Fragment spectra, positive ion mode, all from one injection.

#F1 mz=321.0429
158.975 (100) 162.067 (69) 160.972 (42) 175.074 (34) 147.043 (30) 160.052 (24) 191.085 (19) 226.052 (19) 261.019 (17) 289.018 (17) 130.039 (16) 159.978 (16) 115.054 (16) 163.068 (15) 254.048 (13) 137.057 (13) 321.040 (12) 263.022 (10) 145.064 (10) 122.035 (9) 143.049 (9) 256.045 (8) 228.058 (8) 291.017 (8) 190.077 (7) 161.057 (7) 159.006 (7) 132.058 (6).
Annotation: Tentative composition C17H15Cl2O2+. It comes off at 344 s.
Annotated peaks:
- 321.040 C17H15Cl2O2+ (precursor)
- 289.018 C16H11Cl2O+
- 254.048 C16H11ClO+•
- 191.085 C15H11+
- 175.074 C11H11O2+
- 162.067 C10H10O2+•
- 160.052 C10H8O2+•
- 158.975 C7H5Cl2+
- 147.043 C9H7O2+
- 145.064 C10H9O+
- 143.049 C10H7O+
- 115.054 C9H7+

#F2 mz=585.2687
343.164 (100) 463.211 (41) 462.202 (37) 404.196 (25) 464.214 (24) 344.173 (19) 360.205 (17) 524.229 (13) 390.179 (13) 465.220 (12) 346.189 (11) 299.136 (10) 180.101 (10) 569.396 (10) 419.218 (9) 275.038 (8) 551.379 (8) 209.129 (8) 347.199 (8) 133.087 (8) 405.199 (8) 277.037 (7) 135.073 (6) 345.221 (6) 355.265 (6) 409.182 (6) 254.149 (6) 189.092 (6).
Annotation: Tentative composition C33H37N4O6+. Class: Tetrapyrroles and derivatives. It comes off at 381 s.
Annotated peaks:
- 524.229 C32H32N2O5+•
- 462.202 C26H28N3O5+
- 419.218 C22H31N2O6+
- 404.196 C24H26N3O3+
- 390.179 C23H24N3O3+
- 360.205 C23H26N3O+
- 347.199 C24H27O2+
- 346.189 C22H24N3O+
- 345.221 C25H29O+
- 344.173 C22H22N3O+
- 343.164 C19H23N2O4+
- 254.149 C12H20N3O3+
- 209.129 C11H17N2O2+
- 189.092 C12H13O2+
- 180.101 C10H14NO2+

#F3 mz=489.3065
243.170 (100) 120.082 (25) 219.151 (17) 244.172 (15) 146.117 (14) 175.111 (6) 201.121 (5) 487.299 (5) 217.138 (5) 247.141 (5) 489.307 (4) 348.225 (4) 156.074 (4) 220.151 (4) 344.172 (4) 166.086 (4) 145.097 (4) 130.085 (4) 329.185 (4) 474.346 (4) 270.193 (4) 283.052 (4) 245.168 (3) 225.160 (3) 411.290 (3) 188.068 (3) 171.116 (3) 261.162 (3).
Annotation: Likely formula C26H40N4O5 ([M+H]+, ion C26H41N4O5+). Class: Polypeptides. It comes off at 317 s.
Annotated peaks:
- 489.307 C26H41N4O5+ (precursor)
- 243.170 C12H23N2O3+
- 175.111 C12H15O+
- 146.117 C7H16NO2+
- 120.082 C8H10N+
Possible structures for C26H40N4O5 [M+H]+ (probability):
- COC(=O)C(CC(C)C)NC(=O)C1CCCN1C(=O)C(Cc1ccccc1)NC(=O)C(N)C(C)C (in silico) 0.17
- other 0.83

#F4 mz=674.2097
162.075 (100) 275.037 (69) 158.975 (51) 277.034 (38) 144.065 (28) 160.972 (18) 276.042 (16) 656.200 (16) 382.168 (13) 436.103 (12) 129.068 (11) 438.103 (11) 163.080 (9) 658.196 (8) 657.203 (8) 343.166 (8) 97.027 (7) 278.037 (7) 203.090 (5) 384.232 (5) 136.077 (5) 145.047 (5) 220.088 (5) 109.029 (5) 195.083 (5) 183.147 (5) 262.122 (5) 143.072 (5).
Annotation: Mass differences fit H2O to 656.200. Fragments with one fitting formula: 144.065 C6H10NO3+. No formula scored well. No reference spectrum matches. It comes off at 344 s.

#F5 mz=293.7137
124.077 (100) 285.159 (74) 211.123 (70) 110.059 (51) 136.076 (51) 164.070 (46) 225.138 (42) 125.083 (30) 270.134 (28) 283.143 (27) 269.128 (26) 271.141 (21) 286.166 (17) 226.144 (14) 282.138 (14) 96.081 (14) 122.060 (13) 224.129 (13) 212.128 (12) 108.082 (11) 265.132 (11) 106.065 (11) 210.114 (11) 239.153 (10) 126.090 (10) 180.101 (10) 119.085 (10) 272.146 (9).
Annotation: No formula scored well. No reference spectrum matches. It comes off at 322 s.

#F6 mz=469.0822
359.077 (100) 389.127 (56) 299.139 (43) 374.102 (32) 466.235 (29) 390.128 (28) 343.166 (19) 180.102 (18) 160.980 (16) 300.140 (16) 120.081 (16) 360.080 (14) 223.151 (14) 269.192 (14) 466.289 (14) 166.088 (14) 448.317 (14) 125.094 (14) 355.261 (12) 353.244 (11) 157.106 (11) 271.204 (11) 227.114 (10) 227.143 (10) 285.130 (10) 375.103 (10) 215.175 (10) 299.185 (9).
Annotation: Mass differences fit SO3 to 389.127. Fragments with one fitting formula: 120.081 C8H10N+. Commonly read as 120.081 (phenylalanine immonium), though other structures fit. No formula scored well. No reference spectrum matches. It comes off at 332 s.

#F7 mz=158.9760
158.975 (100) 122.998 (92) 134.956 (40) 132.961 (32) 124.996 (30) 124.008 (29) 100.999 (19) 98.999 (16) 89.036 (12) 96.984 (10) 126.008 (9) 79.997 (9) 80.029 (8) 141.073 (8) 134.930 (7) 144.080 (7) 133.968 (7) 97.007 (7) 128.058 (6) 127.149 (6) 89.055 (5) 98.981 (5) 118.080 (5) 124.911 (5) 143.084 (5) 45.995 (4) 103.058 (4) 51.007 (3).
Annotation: Mass differences fit HCl to 122.998. No formula scored well. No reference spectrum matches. It comes off at 374 s.

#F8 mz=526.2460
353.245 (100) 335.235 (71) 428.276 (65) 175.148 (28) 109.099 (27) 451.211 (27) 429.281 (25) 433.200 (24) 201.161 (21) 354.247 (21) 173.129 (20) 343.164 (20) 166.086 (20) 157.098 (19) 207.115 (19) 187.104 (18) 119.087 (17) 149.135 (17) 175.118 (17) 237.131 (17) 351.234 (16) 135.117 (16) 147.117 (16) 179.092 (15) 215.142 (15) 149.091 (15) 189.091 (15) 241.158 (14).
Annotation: Tentative composition C26H40NO8S+. It comes off at 352 s.
Annotated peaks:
- 451.211 C24H35O6S+
- 353.245 C24H33O2+
- 351.234 C21H35O2S+
- 335.235 C24H31O+
- 241.158 C17H21O+
- 215.142 C15H19O+
- 207.115 C16H15+
- 189.091 C12H13O2+
- 175.148 C13H19+
- 166.086 C9H12NO2+
- 147.117 C11H15+
- 135.117 C10H15+
Possible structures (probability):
- CC(CCC(=O)NCC(=O)O)C1CCC2C3C(=O)C=C4CC(OS(=O)(=O)O)CCC4(C)C3CCC12C as [M+H]+ 0.16
- Glycocholenate sulfate, CC(C=CC(=O)NCC(=O)O)C1CCC2C3C(O)CC4CC(OS(=O)(=O)O)CCC4(C)C3CC(O)C12C as [M+H-H2O]+ 0.08
- other 0.76

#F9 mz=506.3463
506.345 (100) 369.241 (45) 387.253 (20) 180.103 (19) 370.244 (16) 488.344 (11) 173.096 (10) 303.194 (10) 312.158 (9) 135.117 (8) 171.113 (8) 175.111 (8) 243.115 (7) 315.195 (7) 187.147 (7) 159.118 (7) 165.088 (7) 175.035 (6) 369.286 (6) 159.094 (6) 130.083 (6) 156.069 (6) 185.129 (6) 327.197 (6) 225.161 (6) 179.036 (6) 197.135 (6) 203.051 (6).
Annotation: Fragments with one fitting formula: 135.117 C10H15+. No formula scored well. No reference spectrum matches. It comes off at 305 s.

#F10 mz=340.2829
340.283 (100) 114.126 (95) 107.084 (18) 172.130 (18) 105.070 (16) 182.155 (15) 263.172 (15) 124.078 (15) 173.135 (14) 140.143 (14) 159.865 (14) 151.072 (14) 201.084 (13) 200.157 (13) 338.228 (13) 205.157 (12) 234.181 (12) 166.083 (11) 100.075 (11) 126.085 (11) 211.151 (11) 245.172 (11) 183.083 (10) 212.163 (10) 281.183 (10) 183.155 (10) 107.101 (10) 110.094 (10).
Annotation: Tentative composition C20H38NO3+. Much of the strong signal is not assigned to this ion. It comes off at 368 s.

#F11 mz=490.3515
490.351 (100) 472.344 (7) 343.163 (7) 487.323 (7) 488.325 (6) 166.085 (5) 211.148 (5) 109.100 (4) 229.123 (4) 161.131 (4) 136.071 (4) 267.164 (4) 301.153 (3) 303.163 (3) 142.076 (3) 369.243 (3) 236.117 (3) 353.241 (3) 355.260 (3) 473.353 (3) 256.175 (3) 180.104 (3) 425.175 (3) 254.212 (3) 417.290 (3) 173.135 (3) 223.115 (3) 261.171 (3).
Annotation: Tentative composition C29H48NO5+. This scan alone may not settle the call. It comes off at 349 s.

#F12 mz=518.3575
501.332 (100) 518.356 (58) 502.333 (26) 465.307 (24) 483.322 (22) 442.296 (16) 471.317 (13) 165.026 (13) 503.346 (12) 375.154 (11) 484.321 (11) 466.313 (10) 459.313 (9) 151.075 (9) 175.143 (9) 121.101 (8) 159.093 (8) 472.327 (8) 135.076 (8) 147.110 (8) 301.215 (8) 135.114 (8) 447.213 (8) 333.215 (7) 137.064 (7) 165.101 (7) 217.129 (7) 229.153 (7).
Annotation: Tentative composition C29H48N3O5+. It comes off at 314 s.
Annotated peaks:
- 518.356 C29H48N3O5+ (precursor)
- 501.332 C29H45N2O5+
- 483.322 C29H43N2O4+
- 442.296 C27H40NO4+
- 333.215 C19H29N2O3+
- 301.215 C20H29O2+
- 229.153 C11H21N2O3+
- 175.143 C8H19N2O2+
- 151.075 C9H11O2+
- 135.076 C4H11N2O3+
- 121.101 C9H13+

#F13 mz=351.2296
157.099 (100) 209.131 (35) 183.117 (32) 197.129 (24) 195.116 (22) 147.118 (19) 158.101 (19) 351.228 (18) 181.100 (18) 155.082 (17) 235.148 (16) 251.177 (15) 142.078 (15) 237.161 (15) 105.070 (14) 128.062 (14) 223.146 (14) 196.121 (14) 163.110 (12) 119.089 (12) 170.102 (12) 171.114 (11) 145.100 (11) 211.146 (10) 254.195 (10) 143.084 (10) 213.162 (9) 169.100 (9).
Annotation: Fragments with one fitting formula: 169.100 C13H13+, 105.070 C8H9+. No formula scored well. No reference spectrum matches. It comes off at 362 s.

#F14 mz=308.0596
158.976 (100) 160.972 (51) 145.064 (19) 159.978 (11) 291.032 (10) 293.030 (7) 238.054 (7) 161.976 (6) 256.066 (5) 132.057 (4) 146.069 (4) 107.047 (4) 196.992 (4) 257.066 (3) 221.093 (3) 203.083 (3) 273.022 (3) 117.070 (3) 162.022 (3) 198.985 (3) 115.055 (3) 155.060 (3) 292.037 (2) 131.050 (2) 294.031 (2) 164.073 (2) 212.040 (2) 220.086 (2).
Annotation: Tentative composition C16H16Cl2NO+. It comes off at 353 s.
Annotated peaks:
- 291.032 C16H13Cl2O+
- 158.976 C7H5Cl2+
- 145.064 C10H9O+
- 132.057 C6H11ClN+

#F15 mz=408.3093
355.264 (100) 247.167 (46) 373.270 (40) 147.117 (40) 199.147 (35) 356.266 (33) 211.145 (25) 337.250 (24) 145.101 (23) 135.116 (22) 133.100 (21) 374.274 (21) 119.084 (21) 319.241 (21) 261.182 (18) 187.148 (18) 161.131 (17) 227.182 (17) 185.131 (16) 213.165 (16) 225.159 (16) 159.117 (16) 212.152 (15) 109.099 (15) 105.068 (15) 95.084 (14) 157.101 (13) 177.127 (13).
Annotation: Likely formula C24H38O4 ([M+NH4]+, ion C24H42NO4+). Class: Steroids and steroid derivatives. It comes off at 304 s.
Annotated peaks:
- 355.264 C24H35O2+
- 337.250 C24H33O+
- 319.241 C24H31+
- 261.182 C17H25O2+
- 247.167 C16H23O2+
- 213.165 C16H21+
- 199.147 C15H19+
- 187.148 C14H19+
- 185.131 C14H17+
- 177.127 C12H17O+
- 161.131 C12H17+
- 159.117 C12H15+
- 157.101 C12H13+
- 147.117 C11H15+
- 145.101 C11H13+
- 135.116 C10H15+
- 133.100 C10H13+
- 119.084 C9H11+
- 95.084 C7H11+
Possible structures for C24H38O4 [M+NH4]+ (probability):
- 3alpha,12beta-Dihydroxy-5beta-chol-9(11)-en-24-oic Acid, CC(CCC(=O)O)C1CCC2C3CCC4CC(O)CCC4(C)C3=CC(O)C12C 0.22
- CC(CCC(=O)O)C1CCC2C3C(O)CC4=CCCCC4(C)C3CC(O)C12C 0.04
- other 0.74

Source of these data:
Organisms in the study include: Homo sapiens, Rattus norvegicus
MS platform: maXis
Preparation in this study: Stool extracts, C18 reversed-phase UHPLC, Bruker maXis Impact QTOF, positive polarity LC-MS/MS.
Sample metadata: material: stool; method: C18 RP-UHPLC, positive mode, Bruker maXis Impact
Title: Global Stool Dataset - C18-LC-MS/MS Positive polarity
